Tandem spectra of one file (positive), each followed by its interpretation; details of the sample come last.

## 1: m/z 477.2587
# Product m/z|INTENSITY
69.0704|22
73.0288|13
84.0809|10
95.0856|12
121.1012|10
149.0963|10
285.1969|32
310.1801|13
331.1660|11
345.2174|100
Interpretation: Likely formula C25H36N2O7 ([M+H]+, ion C25H37N2O7+). This scan alone may not settle the call. Eluted at 4.3 min.
Fragment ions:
  m/z 69.0704 C5H9+
  m/z 73.0288 C3H5O2+
  m/z 84.0809 C5H10N+
  m/z 95.0856 C7H11+
  m/z 121.1012 C9H13+
  m/z 149.0963 C10H13O+
  m/z 285.1969 C18H25N2O+
  m/z 310.1801 C20H24NO2+
  m/z 331.1660 C18H23N2O4+
  m/z 345.2174 C20H29N2O3+

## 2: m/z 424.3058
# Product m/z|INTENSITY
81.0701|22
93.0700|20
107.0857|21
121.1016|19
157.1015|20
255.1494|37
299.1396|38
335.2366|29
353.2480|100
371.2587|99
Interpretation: Likely 3-Dehydrocholic acid, CC(CCC(=O)O)C1CCC2C3C(O)CC4CC(=O)CCC4(C)C3CC(O)C12C or a close isomer (C24H38O5, [M+NH4]+). Class: Steroids and steroid derivatives. Eluted at 4.3 min.
Fragment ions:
  m/z 81.0701 C6H9+
  m/z 93.0700 C7H9+
  m/z 107.0857 C8H11+
  m/z 121.1016 C9H13+
  m/z 157.1015 C12H13+
  m/z 335.2366 C24H31O+ (loss of H11NO4)
  m/z 353.2480 C24H33O2+ (loss of H9NO3)
  m/z 371.2587 C24H35O3+ (loss of 2 H2O + NH3)
Chance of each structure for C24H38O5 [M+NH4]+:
  3-Dehydrocholic acid, CC(CCC(=O)O)C1CCC2C3C(O)CC4CC(=O)CCC4(C)C3CC(O)C12C (0.32)
  CC(CCC(=O)O)C1CCC2C3C(O)CC4CC(O)CCC4(C)C3C(=O)CC12C (0.12)
  CC(CCC(=O)O)C1CCC2C3CCC4CC(O)CC(=O)C4(C)C3CC(O)C12C (0.04)
  CC(CCC(=O)O)C1CCC2C3C(O)C(=O)C4CC(O)CCC4(C)C3CCC12C (0.04)
  not listed (0.48)

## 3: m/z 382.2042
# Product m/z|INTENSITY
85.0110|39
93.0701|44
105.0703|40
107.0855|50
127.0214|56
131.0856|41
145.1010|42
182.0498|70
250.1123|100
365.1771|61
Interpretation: Tentative composition C20H32NO4S+. Eluted at 4.3 min.
Fragment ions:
  m/z 85.0110 C4H5S+
  m/z 93.0701 C7H9+
  m/z 105.0703 C8H9+
  m/z 107.0855 C8H11+
  m/z 127.0214 C6H7OS+
  m/z 131.0856 C10H11+
  m/z 145.1010 C11H13+
  m/z 365.1771 C20H29O4S+ (loss of NH3)

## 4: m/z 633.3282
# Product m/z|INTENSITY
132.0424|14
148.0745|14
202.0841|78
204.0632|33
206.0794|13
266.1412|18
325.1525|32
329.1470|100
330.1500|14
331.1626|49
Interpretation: Tentative composition C33H46N4NaO7+. This ion alone may not settle the call. Eluted at 4.3 min.
Fragment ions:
  m/z 132.0424 C6H7NNaO+
  m/z 148.0745 C7H8N4+•
  m/z 202.0841 C10H13NNaO2+
  m/z 204.0632 C9H11NNaO3+
  m/z 206.0794 C9H13NNaO3+
  m/z 266.1412 C17H18N2O+•

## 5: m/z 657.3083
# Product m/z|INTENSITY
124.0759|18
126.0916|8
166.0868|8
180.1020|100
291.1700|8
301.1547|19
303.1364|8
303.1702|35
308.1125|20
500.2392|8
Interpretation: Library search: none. Formula: undetermined. Small ions: 166.0868 C9H12NO2+, 126.0916 C7H12NO+, 124.0759 C7H10NO+. Eluted at 4.3 min.

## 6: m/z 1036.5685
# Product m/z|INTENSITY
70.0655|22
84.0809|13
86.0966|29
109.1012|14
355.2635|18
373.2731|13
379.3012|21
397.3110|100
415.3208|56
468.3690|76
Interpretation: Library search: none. Formula: undetermined. Small ions: 109.1012 C8H13+, 86.0966 C5H12N+, 84.0809 C5H10N+, 70.0655 C4H8N+. Eluted at 4.3 min.

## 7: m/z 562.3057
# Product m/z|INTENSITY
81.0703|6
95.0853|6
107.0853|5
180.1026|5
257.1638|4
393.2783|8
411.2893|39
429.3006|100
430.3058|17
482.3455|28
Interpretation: Ion formula C27H48NO9S+; adduct and structure open. This scan alone may not settle the call. Eluted at 4.3 min.

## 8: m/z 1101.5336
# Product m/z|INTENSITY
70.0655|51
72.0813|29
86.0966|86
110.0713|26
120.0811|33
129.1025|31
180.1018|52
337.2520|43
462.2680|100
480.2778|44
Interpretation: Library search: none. Formula: undetermined. Small ions: 129.1025 C6H13N2O+, 120.0811 C8H10N+, 110.0713 C5H8N3+, 86.0966 C5H12N+, 72.0813 C4H10N+, 70.0655 C4H8N+. Eluted at 4.3 min.

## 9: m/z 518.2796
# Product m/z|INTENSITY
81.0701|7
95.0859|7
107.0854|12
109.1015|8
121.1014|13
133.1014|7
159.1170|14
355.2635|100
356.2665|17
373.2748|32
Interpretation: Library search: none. Formula: undetermined. Small ions: 159.1170 C12H15+, 133.1014 C10H13+, 121.1014 C9H13+, 109.1015 C8H13+, 107.0854 C8H11+, 95.0859 C7H11+, 81.0701 C6H9+. Eluted at 4.4 min.

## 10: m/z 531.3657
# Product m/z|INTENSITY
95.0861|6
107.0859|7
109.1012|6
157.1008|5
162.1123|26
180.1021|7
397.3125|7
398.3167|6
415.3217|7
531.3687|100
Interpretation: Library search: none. Formula: undetermined. Small ions: 157.1008 C12H13+, 109.1012 C8H13+, 107.0859 C8H11+, 95.0861 C7H11+. Eluted at 4.4 min.

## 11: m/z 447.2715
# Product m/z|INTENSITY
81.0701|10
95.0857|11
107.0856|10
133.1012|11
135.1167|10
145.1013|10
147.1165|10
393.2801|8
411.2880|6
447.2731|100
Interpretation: Tentative composition C24H40NaO6+. Eluted at 4.4 min.
Fragment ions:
  m/z 81.0701 C6H9+
  m/z 95.0857 C7H11+
  m/z 107.0856 C8H11+
  m/z 133.1012 C10H13+
  m/z 135.1167 C10H15+
  m/z 145.1013 C11H13+
  m/z 147.1165 C11H15+
  m/z 447.2731 C24H40NaO6+ (precursor)

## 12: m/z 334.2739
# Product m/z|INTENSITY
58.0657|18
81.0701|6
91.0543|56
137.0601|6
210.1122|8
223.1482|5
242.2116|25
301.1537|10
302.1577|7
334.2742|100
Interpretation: Likely formula C21H36NO2 ([M]+, ion C21H36NO2+). Class: Benzene and substituted derivatives. Eluted at 4.4 min.
Fragment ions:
  m/z 58.0657 C3H8N+
  m/z 81.0701 C6H9+
  m/z 91.0543 C7H7+
  m/z 137.0601 C8H9O2+
  m/z 242.2116 C14H28NO2+ (loss of C7H8)
  m/z 334.2742 C21H36NO2+ (precursor)
Chance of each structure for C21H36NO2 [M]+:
  C[N+](C)(CCCCCCCCCCCC(=O)O)Cc1ccccc1 (in silico) (0.22)
  not listed (0.78)

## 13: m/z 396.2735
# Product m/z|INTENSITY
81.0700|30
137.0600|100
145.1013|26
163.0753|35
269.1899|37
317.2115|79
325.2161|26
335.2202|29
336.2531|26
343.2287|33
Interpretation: Tentative composition C22H38NO5+. Eluted at 4.4 min.
Fragment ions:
  m/z 81.0700 C6H9+
  m/z 137.0600 C8H9O2+
  m/z 145.1013 C11H13+
  m/z 163.0753 C10H11O2+
  m/z 269.1899 C19H25O+
  m/z 317.2115 C20H29O3+ (loss of C2H9NO2)
  m/z 325.2161 C22H29O2+ (loss of H9NO3)
  m/z 336.2531 C20H34NO3+ (loss of C2H4O2)
  m/z 343.2287 C22H31O3+ (loss of 2 H2O + NH3)

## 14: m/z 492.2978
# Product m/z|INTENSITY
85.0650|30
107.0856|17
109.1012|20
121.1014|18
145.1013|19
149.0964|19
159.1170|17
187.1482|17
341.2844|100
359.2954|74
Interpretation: Likely formula C24H42O7S ([M+NH4]+, ion C24H46NO7S+). Class: Steroids and steroid derivatives. Eluted at 4.4 min.
Fragment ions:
  m/z 85.0650 C5H9O+
  m/z 107.0856 C8H11+
  m/z 109.1012 C8H13+
  m/z 121.1014 C9H13+
  m/z 145.1013 C11H13+
  m/z 149.0964 C10H13O+
  m/z 159.1170 C12H15+
  m/z 187.1482 C14H19+
Chance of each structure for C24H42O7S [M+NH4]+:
  Petromyzonol sulfate, CC(CCCOS(=O)(=O)O)C1CCC2C3C(O)CC4CC(O)CCC4(C)C3CC(O)C12C (0.08)
  CC(CCCO)C1CCC2C3C(O)CC4CC(OS(=O)(=O)O)CCC4(C)C3CC(O)C12C (in silico) (0.07)
  CC(CCCO)C1CCC2C3C(OS(=O)(=O)O)CC4CC(O)CCC4(C)C3CC(O)C12C (in silico) (0.03)
  not listed (0.82)

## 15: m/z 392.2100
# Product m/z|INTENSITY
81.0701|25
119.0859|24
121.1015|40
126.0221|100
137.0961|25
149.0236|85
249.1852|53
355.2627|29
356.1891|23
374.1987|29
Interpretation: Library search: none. Tentative formulas, best first: C20H31N3O3P+ 0.77; C21H31ClN3O2+ 0.20. Top candidate: [M+H]+ of C20H30N3O3P. Under C20H31N3O3P+: peaks explained: 121.1015 C9H13+, 119.0859 C9H11+, 81.0701 C6H9+. Mass differences fit H2O to 374.1987, 2 H2O to 356.1891. Eluted at 4.5 min.

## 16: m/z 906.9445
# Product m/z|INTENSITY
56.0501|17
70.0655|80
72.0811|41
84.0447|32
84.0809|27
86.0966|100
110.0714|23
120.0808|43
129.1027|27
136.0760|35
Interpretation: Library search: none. Formula: undetermined. Small ions: 136.0760 C8H10NO+, 129.1027 C6H13N2O+, 120.0808 C8H10N+, 110.0714 C5H8N3+, 86.0966 C5H12N+, 84.0809 C5H10N+, 84.0447 C4H6NO+, 72.0811 C4H10N+, 70.0655 C4H8N+, 56.0501 C3H6N+. Eluted at 4.5 min.

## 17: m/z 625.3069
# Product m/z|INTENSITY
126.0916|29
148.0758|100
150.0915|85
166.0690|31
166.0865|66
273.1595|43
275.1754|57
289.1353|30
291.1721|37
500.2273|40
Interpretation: Likely formula C33H44N4O6S ([M+H]+, ion C33H45N4O6S+). Class: Tetrapyrroles and derivatives. Eluted at 4.6 min.
Fragment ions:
  m/z 126.0916 C7H12NO+
  m/z 148.0758 C9H10NO+
  m/z 150.0915 C9H12NO+
  m/z 166.0690 C9H12NS+
  m/z 166.0865 C9H12NO2+
  m/z 273.1595 C16H21N2O2+
  m/z 275.1754 C16H23N2O2+
  m/z 291.1721 C19H21N3+•
  m/z 500.2273 C31H34NO3S+

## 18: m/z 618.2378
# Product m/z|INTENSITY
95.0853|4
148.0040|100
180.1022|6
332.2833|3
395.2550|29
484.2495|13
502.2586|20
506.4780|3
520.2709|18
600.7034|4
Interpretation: Tentatively 3-Sulfocholyltaurine, CC(CCC(=O)NCCS(=O)(=O)O)C1CCC2C3C(O)CC4CC(OS(=O)(=O)O)CCC4(C)C3CC(O)C12C or a related isomer (C26H45NO10S2, [M+Na]+). Class: Steroids and steroid derivatives. Eluted at 4.6 min.
Fragment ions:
  m/z 95.0853 C7H11+
  m/z 180.1022 C10H14NO2+
  m/z 484.2495 C25H40O7S+•
  m/z 520.2709 C26H43NNaO6S+ (loss of H2O4S)
Chance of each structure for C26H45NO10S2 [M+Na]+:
  3-Sulfocholyltaurine, CC(CCC(=O)NCCS(=O)(=O)O)C1CCC2C3C(O)CC4CC(OS(=O)(=O)O)CCC4(C)C3CC(O)C12C (0.14)
  CC(CCC(=O)NCCS(=O)(=O)O)C1CCC2C3C(OS(=O)(=O)O)CC4CC(O)CCC4(C)C3CC(O)C12C (0.09)
  CC(CCC(=O)NCCS(=O)(=O)O)C1CCC2C3C(OS(=O)(=O)O)C(O)C4CC(O)CCC4(C)C3CCC12C (0.07)
  not listed (0.70)

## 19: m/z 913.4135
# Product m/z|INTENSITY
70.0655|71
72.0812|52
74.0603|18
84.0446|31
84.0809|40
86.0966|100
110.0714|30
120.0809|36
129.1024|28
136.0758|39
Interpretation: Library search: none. Formula: undetermined. Small ions: 136.0758 C8H10NO+, 129.1024 C6H13N2O+, 120.0809 C8H10N+, 110.0714 C5H8N3+, 86.0966 C5H12N+, 84.0809 C5H10N+, 84.0446 C4H6NO+, 74.0603 C3H8NO+, 72.0812 C4H10N+, 70.0655 C4H8N+. Eluted at 4.6 min.

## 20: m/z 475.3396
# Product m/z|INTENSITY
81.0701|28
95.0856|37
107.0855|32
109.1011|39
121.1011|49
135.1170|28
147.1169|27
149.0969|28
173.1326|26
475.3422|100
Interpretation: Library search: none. Formula: undetermined. Small ions: 173.1326 C13H17+, 149.0969 C10H13O+, 147.1169 C11H15+, 135.1170 C10H15+, 121.1011 C9H13+, 109.1011 C8H13+, 107.0855 C8H11+, 95.0856 C7H11+, 81.0701 C6H9+. Eluted at 4.6 min.

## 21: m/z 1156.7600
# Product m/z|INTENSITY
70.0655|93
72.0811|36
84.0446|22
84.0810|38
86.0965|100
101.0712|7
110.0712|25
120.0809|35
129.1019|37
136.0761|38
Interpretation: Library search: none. Formula: undetermined. Small ions: 136.0761 C8H10NO+, 120.0809 C8H10N+, 110.0712 C5H8N3+, 101.0712 C4H9N2O+, 86.0965 C5H12N+, 84.0810 C5H10N+, 84.0446 C4H6NO+, 72.0811 C4H10N+, 70.0655 C4H8N+. Eluted at 4.6 min.

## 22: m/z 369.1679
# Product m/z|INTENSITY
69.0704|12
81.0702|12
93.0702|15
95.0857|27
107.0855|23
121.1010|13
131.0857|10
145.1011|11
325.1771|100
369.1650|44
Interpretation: Tentative composition C20H26NaO5+. Eluted at 4.6 min.
Fragment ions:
  m/z 69.0704 C5H9+
  m/z 81.0702 C6H9+
  m/z 93.0702 C7H9+
  m/z 95.0857 C7H11+
  m/z 107.0855 C8H11+
  m/z 121.1010 C9H13+
  m/z 131.0857 C10H11+
  m/z 145.1011 C11H13+
  m/z 325.1771 C19H26NaO3+ (loss of CO2)
  m/z 369.1650 C20H26NaO5+ (precursor)

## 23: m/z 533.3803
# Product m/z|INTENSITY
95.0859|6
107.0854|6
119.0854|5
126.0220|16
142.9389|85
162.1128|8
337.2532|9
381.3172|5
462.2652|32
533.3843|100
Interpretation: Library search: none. Formula: undetermined. Small ions: 162.1128 C7H16NO3+, 119.0854 C9H11+, 107.0854 C8H11+, 95.0859 C7H11+. Eluted at 4.6 min.

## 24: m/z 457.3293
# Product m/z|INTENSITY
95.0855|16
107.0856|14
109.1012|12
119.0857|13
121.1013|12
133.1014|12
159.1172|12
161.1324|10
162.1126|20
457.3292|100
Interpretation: Tentative composition C29H45O4+. This scan alone may not settle the call. Eluted at 4.6 min.
Fragment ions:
  m/z 95.0855 C7H11+
  m/z 107.0856 C8H11+
  m/z 109.1012 C8H13+
  m/z 119.0857 C9H11+
  m/z 121.1013 C9H13+
  m/z 133.1014 C10H13+
  m/z 159.1172 C12H15+
  m/z 161.1324 C12H17+
  m/z 457.3292 C29H45O4+ (precursor)

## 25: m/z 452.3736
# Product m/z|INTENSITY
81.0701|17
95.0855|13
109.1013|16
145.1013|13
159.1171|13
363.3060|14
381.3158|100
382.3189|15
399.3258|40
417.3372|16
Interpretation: Likely formula C27H46O4 ([M+NH4]+, ion C27H50NO4+). Class: Steroids and steroid derivatives. Eluted at 4.6 min.
Fragment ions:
  m/z 81.0701 C6H9+
  m/z 95.0855 C7H11+
  m/z 109.1013 C8H13+
  m/z 145.1013 C11H13+
  m/z 159.1171 C12H15+
  m/z 363.3060 C27H39+ (loss of H11NO4)
  m/z 381.3158 C27H41O+ (loss of H9NO3)
  m/z 399.3258 C27H43O2+ (loss of 2 H2O + NH3)
  m/z 417.3372 C27H45O3+ (loss of H2O + NH3)
Chance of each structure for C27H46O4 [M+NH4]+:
  3alpha,7alpha,12alpha-trihydroxy-5beta-cholestan-26-al, CC(C=O)CCCC(C)C1CCC2C3C(O)CC4CC(O)CCC4(C)C3CC(O)C12C (0.12)
  5-Cholestene-3beta,7alpha,12alpha,25-tetrol, CC(CCCC(C)(C)O)C1CCC2C3C(O)C=C4CC(O)CCC4(C)C3CC(O)C12C (0.04)
  CC(CCC(O)C(C)(C)O)C1CCC2C3C(O)CC4CC(=O)CCC4(C)C3CCC12C (0.03)
  not listed (0.81)

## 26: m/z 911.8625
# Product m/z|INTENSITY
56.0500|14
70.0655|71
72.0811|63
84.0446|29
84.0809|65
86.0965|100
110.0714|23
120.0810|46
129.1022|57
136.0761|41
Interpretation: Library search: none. Formula: undetermined. Small ions: 136.0761 C8H10NO+, 129.1022 C6H13N2O+, 120.0810 C8H10N+, 110.0714 C5H8N3+, 86.0965 C5H12N+, 84.0809 C5H10N+, 84.0446 C4H6NO+, 72.0811 C4H10N+, 70.0655 C4H8N+, 56.0500 C3H6N+. Eluted at 4.7 min.

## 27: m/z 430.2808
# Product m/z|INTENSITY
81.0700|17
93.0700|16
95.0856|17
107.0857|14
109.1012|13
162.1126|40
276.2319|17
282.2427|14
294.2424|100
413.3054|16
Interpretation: Tentative composition C22H40NO7+. Eluted at 4.8 min.
Fragment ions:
  m/z 81.0700 C6H9+
  m/z 93.0700 C7H9+
  m/z 95.0856 C7H11+
  m/z 107.0857 C8H11+
  m/z 109.1012 C8H13+
  m/z 162.1126 C7H16NO3+
  m/z 276.2319 C18H30NO+
  m/z 282.2427 C17H32NO2+
  m/z 294.2424 C18H32NO2+

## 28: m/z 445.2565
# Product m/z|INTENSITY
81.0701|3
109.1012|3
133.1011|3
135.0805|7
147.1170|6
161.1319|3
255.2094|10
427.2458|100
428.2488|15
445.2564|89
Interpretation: Likely formula C24H38O6 ([M+Na]+, ion C24H38NaO6+). Eluted at 4.8 min.
Fragment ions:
  m/z 135.0805 C9H11O+
  m/z 147.1170 C11H15+
  m/z 427.2458 C24H36NaO5+ (loss of H2O)
  m/z 445.2564 C24H38NaO6+ (precursor)

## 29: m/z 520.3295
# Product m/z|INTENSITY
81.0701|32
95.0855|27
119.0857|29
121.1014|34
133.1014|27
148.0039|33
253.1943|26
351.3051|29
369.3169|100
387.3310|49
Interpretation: Tentative composition C29H46NO7+. This ion alone may not settle the call. Eluted at 4.8 min.
Fragment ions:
  m/z 81.0701 C6H9+
  m/z 95.0855 C7H11+
  m/z 119.0857 C9H11+
  m/z 121.1014 C9H13+
  m/z 133.1014 C10H13+
  m/z 253.1943 C19H25+
  m/z 351.3051 C26H39+
  m/z 369.3169 C26H41O+

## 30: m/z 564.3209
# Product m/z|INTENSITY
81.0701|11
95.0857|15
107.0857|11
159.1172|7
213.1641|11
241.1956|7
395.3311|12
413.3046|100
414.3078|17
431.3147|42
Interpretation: Likely formula C27H46O9S ([M+NH4]+, ion C27H50NO9S+). Eluted at 4.8 min.

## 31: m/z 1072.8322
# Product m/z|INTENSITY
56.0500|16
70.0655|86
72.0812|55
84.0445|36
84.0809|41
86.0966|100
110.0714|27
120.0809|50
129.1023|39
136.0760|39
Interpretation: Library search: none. Formula: undetermined. Small ions: 136.0760 C8H10NO+, 129.1023 C6H13N2O+, 120.0809 C8H10N+, 110.0714 C5H8N3+, 86.0966 C5H12N+, 84.0809 C5H10N+, 84.0445 C4H6NO+, 72.0812 C4H10N+, 70.0655 C4H8N+, 56.0500 C3H6N+. Eluted at 4.9 min.

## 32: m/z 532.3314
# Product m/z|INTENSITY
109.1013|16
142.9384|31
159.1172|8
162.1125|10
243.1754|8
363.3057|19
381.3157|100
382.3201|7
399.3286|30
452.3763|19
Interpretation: Likely formula C27H46O7S ([M+NH4]+, ion C27H50NO7S+). Eluted at 4.9 min.

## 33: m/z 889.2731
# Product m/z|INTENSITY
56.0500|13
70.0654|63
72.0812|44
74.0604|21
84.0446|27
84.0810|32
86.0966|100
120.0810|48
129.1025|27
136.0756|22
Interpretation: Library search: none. Formula: undetermined. Small ions: 129.1025 C6H13N2O+, 120.0810 C8H10N+, 86.0966 C5H12N+, 84.0810 C5H10N+, 84.0446 C4H6NO+, 74.0604 C3H8NO+, 72.0812 C4H10N+, 70.0654 C4H8N+, 56.0500 C3H6N+. Eluted at 5.2 min.

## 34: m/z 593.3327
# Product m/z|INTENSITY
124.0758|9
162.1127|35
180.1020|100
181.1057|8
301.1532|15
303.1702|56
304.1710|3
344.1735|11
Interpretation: Tentatively Urobilinogen, CCC1=C(C)C(Cc2[nH]c(Cc3[nH]c(CC4NC(=O)C(C)=C4CC)c(C)c3CCC(=O)O)c(CCC(=O)O)c2C)NC1=O (C33H44N4O6, [M+H]+). Class: Tetrapyrroles and derivatives. Eluted at 5.3 min.
Fragment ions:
  m/z 124.0758 C7H10NO+
  m/z 162.1127 C7H16NO3+
  m/z 180.1020 C10H14NO2+
  m/z 301.1532 C14H23NO6+•
  m/z 303.1702 C17H23N2O3+
  m/z 344.1735 C19H24N2O4+•
Chance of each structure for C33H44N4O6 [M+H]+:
  Urobilinogen, CCC1=C(C)C(Cc2[nH]c(Cc3[nH]c(CC4NC(=O)C(C)=C4CC)c(C)c3CCC(=O)O)c(CCC(=O)O)c2C)NC1=O (0.61)
  CCC1=C(C)C(Cc2[nH]c(Cc3[nH]c(CC4NC(=O)C(CC)=C4C)c(C)c3CCC(=O)O)c(CCC(=O)O)c2C)NC1=O (0.06)
  not listed (0.33)
